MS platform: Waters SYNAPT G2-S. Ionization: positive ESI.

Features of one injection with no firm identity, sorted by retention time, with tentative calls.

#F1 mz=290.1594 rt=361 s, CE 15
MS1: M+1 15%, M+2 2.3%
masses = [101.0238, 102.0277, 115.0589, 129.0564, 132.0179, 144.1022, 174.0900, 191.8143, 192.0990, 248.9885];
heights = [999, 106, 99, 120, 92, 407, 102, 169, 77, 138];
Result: Tentative composition C13H24NO6+. (p = 0.55)

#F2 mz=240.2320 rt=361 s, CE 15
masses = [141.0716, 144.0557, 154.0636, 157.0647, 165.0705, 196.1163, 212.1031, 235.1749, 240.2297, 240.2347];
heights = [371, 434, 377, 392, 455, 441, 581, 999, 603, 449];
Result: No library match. No formula scored well. The spectrum may be mixed.

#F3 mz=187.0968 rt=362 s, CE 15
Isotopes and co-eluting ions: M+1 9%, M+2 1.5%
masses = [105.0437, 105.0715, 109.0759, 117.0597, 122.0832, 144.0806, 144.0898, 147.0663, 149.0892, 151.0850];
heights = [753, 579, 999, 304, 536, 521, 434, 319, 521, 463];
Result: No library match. No formula scored well. By mass alone: 144.0806 C10H10N+, 109.0759 C6H9N2+.

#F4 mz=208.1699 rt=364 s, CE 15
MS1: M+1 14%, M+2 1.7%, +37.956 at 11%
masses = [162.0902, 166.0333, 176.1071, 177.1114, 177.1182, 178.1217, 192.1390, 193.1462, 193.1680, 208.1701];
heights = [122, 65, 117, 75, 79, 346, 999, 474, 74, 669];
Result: Tentative composition C13H22NO+. This scan alone may not settle the call. (p = 0.79)

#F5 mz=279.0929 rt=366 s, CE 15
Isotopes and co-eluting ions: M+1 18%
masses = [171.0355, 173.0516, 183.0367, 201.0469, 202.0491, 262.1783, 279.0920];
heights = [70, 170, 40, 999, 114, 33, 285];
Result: Tentatively Triphenylphosphine oxide, O=P(c1ccccc1)(c1ccccc1)c1ccccc1 (C18H15OP, [M+H]+). Class: Benzene and substituted derivatives. This scan alone may not settle the call. (p = 0.70).
Candidates for C18H15OP [M+H]+, with the chance of each: Triphenylphosphine oxide, O=P(c1ccccc1)(c1ccccc1)c1ccccc1: 70%; none of these: 30%

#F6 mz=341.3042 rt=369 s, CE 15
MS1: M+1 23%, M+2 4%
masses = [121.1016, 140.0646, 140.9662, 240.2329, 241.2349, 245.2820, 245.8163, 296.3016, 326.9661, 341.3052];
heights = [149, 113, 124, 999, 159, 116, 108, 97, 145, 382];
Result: Tentative composition C21H41O3+. Some main peaks are unassigned, so the spectrum may be mixed.

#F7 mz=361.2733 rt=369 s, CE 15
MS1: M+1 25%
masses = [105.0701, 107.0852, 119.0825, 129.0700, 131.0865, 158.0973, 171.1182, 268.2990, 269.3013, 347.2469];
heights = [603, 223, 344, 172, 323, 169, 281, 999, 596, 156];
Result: Tentative composition C23H37O3+.

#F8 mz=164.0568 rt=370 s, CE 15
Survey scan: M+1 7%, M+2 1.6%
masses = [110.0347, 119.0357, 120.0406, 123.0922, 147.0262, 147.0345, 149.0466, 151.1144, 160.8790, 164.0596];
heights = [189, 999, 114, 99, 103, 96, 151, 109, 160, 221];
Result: Likely formula C6H5N5O ([M+H]+, ion C6H6N5O+). (p = 0.86).
Candidates for C6H5N5O [M+H]+, with the chance of each: Pterin, Nc1nc(O)c2nccnc2n1: 39%; 7H-purine-6-carboxamide, NC(=O)c1ncnc2nc[nH]c12: 6%; none of these: 55%

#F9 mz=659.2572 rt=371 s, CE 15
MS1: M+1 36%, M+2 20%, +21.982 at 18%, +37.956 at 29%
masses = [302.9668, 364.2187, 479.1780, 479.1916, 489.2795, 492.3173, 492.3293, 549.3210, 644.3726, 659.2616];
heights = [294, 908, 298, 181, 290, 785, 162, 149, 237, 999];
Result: Tentatively the lipid LPI 20:4 (C29H49O12P, [M+K]+). This ion alone may not settle the call. (p = 0.66)

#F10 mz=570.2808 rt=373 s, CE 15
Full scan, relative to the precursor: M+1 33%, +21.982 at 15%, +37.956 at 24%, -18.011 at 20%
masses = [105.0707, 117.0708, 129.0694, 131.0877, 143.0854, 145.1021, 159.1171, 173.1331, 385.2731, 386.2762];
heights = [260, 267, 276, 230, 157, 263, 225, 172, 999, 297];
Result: Ion formula C28H45NO9P+; adduct and structure open. Class: Glycerophospholipids. (p = 0.99)

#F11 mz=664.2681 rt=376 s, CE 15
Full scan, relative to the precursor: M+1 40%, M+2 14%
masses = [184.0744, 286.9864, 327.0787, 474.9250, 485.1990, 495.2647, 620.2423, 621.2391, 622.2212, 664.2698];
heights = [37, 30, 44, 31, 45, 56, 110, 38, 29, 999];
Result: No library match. Tentative formulas, best first: C35H42N3O8S+ (75% of fragment height).

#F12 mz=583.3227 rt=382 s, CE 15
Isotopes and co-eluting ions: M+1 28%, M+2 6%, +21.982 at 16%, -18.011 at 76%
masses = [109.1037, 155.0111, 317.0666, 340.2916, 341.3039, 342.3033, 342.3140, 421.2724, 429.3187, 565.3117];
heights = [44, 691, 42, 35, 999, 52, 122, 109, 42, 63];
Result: Tentative composition C27H52O11P+. This scan alone may not settle the call.

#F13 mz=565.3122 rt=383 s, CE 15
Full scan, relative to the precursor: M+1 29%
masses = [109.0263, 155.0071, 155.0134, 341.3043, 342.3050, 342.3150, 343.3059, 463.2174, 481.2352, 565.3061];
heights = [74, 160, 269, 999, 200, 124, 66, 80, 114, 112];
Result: Tentative composition C27H50O10P+. This ion alone may not settle the call.

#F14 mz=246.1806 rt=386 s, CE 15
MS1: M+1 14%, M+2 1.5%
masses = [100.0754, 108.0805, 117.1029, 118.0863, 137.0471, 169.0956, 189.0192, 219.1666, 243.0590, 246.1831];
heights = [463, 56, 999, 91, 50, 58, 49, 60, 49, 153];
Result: Tentative composition C11H24N3O3+. The call may need more than this one scan. (p = 0.59).
Candidates for C11H24N3O3 [M]+, with the chance of each: C[N+](C)(C)CC(=O)NCCCCC(N)C(=O)O: 15%; C[N+](C)(C)CC(=O)NC(CCCCN)C(=O)O (in silico): 4%; none of these: 81%

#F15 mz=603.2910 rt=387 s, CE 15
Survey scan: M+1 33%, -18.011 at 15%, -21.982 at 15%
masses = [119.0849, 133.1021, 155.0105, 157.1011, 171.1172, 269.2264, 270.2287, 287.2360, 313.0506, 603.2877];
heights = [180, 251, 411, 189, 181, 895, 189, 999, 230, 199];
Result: Tentative composition C29H48O11P+. (p = 0.73)

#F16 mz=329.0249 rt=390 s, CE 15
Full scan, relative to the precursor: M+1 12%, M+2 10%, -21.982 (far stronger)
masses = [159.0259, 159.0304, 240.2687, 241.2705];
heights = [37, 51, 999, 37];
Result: Tentative composition C10H11KN4NaO5+. This ion alone may not settle the call. Some main peaks are unassigned, so the spectrum may be mixed.

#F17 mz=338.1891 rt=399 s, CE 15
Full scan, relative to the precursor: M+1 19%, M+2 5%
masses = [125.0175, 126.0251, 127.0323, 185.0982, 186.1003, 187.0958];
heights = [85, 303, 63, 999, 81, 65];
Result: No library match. Tentative formulas, best first: C17H28N3O2S+ (75% of fragment height). If right, neutral C17H27N3O2S, [M+H]+.

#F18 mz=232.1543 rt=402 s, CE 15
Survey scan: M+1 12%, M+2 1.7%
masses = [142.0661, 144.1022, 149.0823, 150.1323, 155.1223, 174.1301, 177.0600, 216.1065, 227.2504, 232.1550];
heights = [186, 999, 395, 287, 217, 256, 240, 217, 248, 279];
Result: Tentative composition C11H22NO4+. Some main peaks are unassigned, so the spectrum may be mixed.

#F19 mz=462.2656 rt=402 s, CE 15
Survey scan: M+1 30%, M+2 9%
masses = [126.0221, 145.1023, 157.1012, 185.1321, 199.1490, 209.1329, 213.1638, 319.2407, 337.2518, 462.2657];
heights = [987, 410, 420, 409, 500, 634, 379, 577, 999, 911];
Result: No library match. No formula scored well. By mass alone: 157.1012 C12H13+, 145.1023 C11H13+.

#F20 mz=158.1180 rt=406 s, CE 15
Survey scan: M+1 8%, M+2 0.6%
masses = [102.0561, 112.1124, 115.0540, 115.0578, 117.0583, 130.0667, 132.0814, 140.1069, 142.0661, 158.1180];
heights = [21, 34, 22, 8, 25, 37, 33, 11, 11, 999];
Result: Likely formula C8H15NO2 ([M+H]+, ion C8H16NO2+).

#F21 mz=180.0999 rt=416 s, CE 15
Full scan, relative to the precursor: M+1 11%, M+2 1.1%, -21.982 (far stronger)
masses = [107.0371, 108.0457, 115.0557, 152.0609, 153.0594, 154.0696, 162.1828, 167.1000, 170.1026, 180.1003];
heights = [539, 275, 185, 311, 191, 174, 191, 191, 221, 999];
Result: Tentative composition C8H15NNaO2+. This ion alone may not settle the call. Some main peaks are unassigned, so the spectrum may be mixed.

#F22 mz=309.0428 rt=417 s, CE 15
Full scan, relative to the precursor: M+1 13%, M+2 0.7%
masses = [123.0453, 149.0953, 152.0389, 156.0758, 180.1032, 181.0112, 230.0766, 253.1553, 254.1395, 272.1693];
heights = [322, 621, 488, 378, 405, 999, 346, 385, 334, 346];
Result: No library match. No formula scored well.

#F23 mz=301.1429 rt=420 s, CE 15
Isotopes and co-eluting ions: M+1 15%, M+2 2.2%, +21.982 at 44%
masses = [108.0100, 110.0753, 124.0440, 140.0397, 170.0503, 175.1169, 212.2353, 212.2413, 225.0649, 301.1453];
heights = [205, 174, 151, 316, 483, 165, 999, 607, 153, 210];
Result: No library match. No formula scored well.

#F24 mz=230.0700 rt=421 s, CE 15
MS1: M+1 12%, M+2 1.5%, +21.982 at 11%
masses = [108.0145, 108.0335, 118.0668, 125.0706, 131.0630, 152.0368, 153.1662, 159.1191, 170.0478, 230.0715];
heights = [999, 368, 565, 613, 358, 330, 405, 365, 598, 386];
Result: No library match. No formula scored well.

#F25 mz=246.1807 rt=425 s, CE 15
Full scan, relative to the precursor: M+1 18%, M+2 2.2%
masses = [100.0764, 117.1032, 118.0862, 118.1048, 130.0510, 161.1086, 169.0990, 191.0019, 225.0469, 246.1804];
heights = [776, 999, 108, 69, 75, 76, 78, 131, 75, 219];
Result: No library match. Tentative formulas, best first: C11H24N3O3+ (53% of fragment height). If right, neutral C11H23N3O3, [M+H]+. By mass alone: 118.0862 C5H12NO2+, 117.1032 C5H13N2O+, 100.0764 C5H10NO+.

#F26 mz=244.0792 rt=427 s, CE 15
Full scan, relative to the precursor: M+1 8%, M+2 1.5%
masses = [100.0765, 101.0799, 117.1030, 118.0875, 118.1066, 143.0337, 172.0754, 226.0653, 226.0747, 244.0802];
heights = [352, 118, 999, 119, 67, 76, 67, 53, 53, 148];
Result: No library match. No formula scored well. By mass alone: 100.0765 C5H10NO+.

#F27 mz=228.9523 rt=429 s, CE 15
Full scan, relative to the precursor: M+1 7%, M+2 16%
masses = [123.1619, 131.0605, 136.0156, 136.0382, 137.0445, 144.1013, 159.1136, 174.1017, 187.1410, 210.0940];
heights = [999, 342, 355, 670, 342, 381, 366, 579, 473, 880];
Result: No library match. No formula scored well.

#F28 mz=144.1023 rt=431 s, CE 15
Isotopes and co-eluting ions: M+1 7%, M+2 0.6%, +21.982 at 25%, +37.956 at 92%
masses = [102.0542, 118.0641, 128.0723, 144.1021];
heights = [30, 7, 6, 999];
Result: Tentative composition C7H14NO2+. This scan alone may not settle the call.

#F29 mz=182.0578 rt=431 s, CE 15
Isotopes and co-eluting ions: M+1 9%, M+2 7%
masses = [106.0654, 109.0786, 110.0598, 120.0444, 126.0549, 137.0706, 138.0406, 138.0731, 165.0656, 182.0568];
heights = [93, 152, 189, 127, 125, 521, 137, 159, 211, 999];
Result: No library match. No formula scored well. By mass alone: 106.0654 C7H8N+.

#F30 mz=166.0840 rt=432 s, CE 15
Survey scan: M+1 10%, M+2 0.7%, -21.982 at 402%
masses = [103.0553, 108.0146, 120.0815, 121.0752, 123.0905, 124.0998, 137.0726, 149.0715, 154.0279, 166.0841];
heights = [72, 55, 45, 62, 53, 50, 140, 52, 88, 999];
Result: Tentative composition C7H13NNaO2+. This ion alone may not settle the call.

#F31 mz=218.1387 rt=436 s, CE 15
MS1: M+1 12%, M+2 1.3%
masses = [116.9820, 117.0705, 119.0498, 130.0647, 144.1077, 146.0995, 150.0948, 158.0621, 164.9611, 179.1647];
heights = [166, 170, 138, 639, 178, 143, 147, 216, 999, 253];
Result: Tentative composition C10H20NO4+. This scan alone may not settle the call. Some main peaks are unassigned, so the spectrum may be mixed.

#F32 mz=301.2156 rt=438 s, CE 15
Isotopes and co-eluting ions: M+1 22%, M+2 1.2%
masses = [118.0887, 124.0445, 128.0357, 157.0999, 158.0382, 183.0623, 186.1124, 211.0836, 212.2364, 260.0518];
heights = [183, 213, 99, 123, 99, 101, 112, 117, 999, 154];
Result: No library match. No formula scored well.

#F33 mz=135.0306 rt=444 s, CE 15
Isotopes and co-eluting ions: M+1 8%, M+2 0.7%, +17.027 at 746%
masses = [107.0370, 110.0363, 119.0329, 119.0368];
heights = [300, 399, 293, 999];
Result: Tentative composition C5H3N4O+. This ion alone may not settle the call. Some main peaks are unassigned, so the spectrum may be mixed.

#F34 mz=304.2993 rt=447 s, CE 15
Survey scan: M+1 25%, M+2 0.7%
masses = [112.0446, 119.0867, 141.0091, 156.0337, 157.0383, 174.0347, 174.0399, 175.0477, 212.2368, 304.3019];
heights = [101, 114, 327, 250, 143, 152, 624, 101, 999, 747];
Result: Tentative composition C21H38N+.
